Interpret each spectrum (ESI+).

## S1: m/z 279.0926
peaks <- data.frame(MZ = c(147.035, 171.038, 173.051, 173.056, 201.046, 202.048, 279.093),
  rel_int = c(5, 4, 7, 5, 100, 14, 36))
Ion formula C18H16OP+; adduct and structure open. This scan alone may not settle the call. It comes off at 17.3 min. Collision energy 15.

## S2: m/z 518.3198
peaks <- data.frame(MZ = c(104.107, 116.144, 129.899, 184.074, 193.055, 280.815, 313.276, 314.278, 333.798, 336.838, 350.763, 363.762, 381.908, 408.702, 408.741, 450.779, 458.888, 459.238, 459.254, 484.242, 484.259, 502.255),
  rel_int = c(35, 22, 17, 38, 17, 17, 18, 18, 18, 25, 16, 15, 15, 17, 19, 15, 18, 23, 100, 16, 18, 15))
Best ion formula, uncertain: C24H50NNaO7P+. Much of the strong signal is not assigned to this ion. The spectrum may be mixed. It comes off at 16.4 min. Collision energy 15.

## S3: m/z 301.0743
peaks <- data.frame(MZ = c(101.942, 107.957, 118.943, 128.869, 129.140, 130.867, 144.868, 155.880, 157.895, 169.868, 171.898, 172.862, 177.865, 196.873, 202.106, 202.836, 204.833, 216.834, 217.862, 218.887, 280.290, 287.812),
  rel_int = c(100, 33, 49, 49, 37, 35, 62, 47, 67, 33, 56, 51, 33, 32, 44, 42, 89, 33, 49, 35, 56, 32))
Ion formula C18H15NaOP+; adduct and structure open. Another ion of the same compound would help confirm this. Much of the strong signal is not assigned to this ion. It comes off at 16.5 min. Collision energy 15.

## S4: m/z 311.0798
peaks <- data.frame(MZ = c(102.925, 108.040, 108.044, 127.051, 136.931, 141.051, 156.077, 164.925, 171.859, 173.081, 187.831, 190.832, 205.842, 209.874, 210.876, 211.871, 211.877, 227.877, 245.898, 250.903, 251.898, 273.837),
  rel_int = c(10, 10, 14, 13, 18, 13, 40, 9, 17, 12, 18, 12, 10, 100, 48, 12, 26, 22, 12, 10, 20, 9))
Best ion formula, uncertain: C12H15N4O4S+. Much of the strong signal is not assigned to this ion. It comes off at 17.4 min. Collision energy 15.

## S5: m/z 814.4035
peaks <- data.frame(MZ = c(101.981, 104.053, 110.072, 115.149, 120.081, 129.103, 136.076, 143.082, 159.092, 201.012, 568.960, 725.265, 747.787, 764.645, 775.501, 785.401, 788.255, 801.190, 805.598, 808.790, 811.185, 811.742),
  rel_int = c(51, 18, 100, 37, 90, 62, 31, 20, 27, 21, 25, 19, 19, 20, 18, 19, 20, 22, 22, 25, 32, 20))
Small ions: 159.092 C10H11N2+, 143.082 C6H11N2O2+, 136.076 C8H10NO+, 129.103 C6H13N2O+, 120.081 C8H10N+, 110.072 C5H8N3+. Often a marker: 159.092 (tryptophan immonium), 136.076 (tyrosine immonium), 120.081 (phenylalanine immonium); isomers are possible. No formula scored well. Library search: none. The spectrum may be mixed. It comes off at 16.0 min. Collision energy 15.

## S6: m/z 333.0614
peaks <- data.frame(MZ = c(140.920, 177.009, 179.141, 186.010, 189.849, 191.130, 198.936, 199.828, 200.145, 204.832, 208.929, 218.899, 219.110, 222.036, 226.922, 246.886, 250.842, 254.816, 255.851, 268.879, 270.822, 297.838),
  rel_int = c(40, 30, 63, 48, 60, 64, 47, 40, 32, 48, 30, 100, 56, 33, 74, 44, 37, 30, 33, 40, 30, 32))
Best ion formula, uncertain: C12H14N4NaO4S+. Another ion of the same compound would help confirm this. Much of the strong signal is not assigned to this ion. It comes off at 18.3 min. Collision energy 15.

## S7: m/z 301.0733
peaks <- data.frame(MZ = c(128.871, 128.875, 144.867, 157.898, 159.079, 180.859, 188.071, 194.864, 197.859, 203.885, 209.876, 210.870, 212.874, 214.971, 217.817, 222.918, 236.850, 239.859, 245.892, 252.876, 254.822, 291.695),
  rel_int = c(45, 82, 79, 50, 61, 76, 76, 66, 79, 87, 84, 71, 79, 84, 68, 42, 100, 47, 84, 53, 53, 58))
Ion formula C18H15NaOP+; adduct and structure open. Another ion of the same compound would help confirm this. Much of the strong signal is not assigned to this ion. It comes off at 18.6 min. Collision energy 15.

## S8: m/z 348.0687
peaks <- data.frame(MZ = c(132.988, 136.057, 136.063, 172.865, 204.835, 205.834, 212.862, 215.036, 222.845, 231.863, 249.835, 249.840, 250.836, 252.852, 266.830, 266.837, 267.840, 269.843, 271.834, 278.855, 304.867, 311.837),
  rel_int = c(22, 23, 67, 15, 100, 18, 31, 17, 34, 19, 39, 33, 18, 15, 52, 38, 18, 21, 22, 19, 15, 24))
Best ion formula, uncertain: C10H15N5O7P+. Much of the strong signal is not assigned to this ion. The spectrum may be mixed. It comes off at 18.5 min. Collision energy 15.

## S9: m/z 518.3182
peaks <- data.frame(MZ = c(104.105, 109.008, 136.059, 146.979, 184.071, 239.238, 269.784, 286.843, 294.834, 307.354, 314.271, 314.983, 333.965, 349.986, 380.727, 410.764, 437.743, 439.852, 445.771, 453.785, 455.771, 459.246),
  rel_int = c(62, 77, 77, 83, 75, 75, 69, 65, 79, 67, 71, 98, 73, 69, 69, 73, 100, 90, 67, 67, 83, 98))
Best ion formula, uncertain: C24H50NNaO7P+. This scan alone may not settle the call. Much of the strong signal is not assigned to this ion. The spectrum may be mixed. It comes off at 17.7 min. Collision energy 15.

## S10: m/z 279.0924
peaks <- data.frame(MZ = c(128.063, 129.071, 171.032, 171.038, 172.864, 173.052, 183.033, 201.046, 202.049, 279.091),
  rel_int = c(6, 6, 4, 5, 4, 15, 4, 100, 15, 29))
[M+H]+ of C18H15OP; best candidate, uncertain: Triphenylphosphine oxide, O=P(c1ccccc1)(c1ccccc1)c1ccccc1. This scan alone may not settle the call. (p = 0.57). It comes off at 16.2 min. Collision energy 15.
Chance of each structure for C18H15OP [M+H]+: Triphenylphosphine oxide, O=P(c1ccccc1)(c1ccccc1)c1ccccc1: 57%; other: 43%
Assigned peaks: 279.091: precursor; 201.046: C12H10OP+ (loss of C6H6)

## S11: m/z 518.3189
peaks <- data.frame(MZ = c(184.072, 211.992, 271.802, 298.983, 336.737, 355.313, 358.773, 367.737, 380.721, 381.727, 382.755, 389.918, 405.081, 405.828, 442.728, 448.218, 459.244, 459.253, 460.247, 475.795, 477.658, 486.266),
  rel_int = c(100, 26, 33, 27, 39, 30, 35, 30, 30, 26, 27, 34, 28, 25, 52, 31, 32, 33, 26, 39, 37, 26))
Best ion formula, uncertain: C24H50NNaO7P+. This scan alone may not settle the call. Much of the strong signal is not assigned to this ion. The spectrum may be mixed. It comes off at 16.8 min. Collision energy 15.

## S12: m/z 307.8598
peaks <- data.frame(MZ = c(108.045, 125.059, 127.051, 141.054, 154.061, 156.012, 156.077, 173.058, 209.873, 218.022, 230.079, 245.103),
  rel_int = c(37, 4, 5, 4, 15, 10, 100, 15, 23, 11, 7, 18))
Likely inorganic or metal-containing ion. This scan alone may not settle the call. (p = 0.78). It comes off at 17.0 min. Collision energy 15.

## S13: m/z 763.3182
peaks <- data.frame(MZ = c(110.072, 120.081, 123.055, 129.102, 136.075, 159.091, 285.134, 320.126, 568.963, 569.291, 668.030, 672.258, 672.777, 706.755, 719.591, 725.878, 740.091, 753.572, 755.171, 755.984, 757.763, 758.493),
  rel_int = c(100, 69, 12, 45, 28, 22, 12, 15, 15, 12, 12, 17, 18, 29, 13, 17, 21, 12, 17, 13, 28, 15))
Best ion formula, uncertain: C40H43N8O8+. (p = 0.52) The spectrum may be mixed. It comes off at 16.0 min. Collision energy 15.
Assigned peaks: 672.258: C37H34N7O6+ (loss of C3H9NO2); 320.126: C16H14N7O+; 136.075: C8H10NO+; 129.102: C6H13N2O+; 123.055: C6H7N2O+; 120.081: C8H10N+; 110.072: C5H8N3+

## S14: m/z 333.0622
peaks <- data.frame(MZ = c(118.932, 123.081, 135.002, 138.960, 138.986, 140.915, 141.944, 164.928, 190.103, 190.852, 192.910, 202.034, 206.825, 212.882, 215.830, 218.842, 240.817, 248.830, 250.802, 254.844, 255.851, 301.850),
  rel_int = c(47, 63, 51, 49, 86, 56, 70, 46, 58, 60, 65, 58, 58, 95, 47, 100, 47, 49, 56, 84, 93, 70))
Best ion formula, uncertain: C12H14N4NaO4S+. Another ion of the same compound would help confirm this. Much of the strong signal is not assigned to this ion. It comes off at 17.4 min. Collision energy 15.

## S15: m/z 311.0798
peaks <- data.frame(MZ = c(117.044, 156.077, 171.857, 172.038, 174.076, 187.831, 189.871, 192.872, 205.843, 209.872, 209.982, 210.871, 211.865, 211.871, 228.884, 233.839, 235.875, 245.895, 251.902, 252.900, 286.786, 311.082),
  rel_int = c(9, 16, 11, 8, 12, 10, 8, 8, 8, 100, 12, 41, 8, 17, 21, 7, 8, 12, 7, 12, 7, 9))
Best ion formula, uncertain: C12H15N4O4S+. This spectrum alone may not be enough to confirm it. Much of the strong signal is not assigned to this ion. It comes off at 16.9 min. Collision energy 15.

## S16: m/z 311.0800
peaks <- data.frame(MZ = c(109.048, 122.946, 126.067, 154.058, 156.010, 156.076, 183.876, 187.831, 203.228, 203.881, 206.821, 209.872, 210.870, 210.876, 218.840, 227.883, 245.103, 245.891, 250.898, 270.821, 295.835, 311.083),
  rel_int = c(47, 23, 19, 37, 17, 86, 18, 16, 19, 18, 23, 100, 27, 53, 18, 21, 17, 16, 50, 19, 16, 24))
Best ion formula, uncertain: C12H15N4O4S+. Much of the strong signal is not assigned to this ion. It comes off at 18.3 min. Collision energy 15.

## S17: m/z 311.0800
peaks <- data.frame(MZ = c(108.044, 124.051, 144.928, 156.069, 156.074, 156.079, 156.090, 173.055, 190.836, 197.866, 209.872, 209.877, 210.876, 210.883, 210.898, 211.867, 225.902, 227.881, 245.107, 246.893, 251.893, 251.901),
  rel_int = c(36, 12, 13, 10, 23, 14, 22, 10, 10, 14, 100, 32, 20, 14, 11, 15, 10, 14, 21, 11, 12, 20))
Best ion formula, uncertain: C12H15N4O4S+. This scan alone may not settle the call. Much of the strong signal is not assigned to this ion. It comes off at 17.8 min. Collision energy 15.

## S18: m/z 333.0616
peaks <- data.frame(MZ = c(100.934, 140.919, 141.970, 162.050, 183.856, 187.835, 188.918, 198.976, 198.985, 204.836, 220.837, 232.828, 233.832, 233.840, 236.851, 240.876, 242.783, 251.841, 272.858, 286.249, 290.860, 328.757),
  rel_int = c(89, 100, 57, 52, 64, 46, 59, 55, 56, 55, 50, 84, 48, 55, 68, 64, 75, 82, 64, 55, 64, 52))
Best ion formula, uncertain: C12H14N4NaO4S+. Another ion of the same compound would help confirm this. Much of the strong signal is not assigned to this ion. It comes off at 17.8 min. Collision energy 15.

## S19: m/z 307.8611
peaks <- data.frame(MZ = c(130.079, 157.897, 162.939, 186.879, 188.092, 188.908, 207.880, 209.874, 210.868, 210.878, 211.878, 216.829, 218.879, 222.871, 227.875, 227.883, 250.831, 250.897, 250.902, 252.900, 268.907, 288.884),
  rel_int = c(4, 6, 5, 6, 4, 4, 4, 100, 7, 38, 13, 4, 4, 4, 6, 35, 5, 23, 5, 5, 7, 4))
Likely inorganic or metal-containing ion. This scan alone may not settle the call. (p = 0.78). It comes off at 18.2 min. Collision energy 15.

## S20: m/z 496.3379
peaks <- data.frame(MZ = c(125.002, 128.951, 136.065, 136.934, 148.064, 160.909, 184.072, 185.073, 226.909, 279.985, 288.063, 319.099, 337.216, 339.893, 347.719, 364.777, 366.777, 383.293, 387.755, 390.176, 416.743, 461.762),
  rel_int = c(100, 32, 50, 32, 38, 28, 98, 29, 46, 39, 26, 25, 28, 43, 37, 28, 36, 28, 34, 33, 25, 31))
Best ion formula, uncertain: C24H51NO7P+. Much of the strong signal is not assigned to this ion. The spectrum may be mixed. It comes off at 17.2 min. Collision energy 15.

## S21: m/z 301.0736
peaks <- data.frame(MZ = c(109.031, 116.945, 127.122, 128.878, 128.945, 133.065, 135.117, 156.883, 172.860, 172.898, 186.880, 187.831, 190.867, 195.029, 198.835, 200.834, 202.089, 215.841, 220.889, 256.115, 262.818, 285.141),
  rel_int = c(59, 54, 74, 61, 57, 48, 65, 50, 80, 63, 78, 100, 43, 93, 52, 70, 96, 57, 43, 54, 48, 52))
Ion formula C18H15NaOP+; adduct and structure open. Another ion of the same compound would help confirm this. Much of the strong signal is not assigned to this ion. It comes off at 17.5 min. Collision energy 15.

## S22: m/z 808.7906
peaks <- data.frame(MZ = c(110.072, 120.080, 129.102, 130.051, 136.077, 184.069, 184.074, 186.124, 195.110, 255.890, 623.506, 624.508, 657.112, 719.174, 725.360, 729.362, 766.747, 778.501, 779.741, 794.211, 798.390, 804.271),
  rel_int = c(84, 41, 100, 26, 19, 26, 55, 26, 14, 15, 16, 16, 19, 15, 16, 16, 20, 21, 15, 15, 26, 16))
Small ions: 130.051 C5H8NO3+, 120.080 C8H10N+. Often a marker: 120.080 (phenylalanine immonium); isomers are possible. No formula scored well. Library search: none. The spectrum may be mixed. It comes off at 15.9 min. Collision energy 15.

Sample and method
MS platform: Waters SYNAPT G2-S
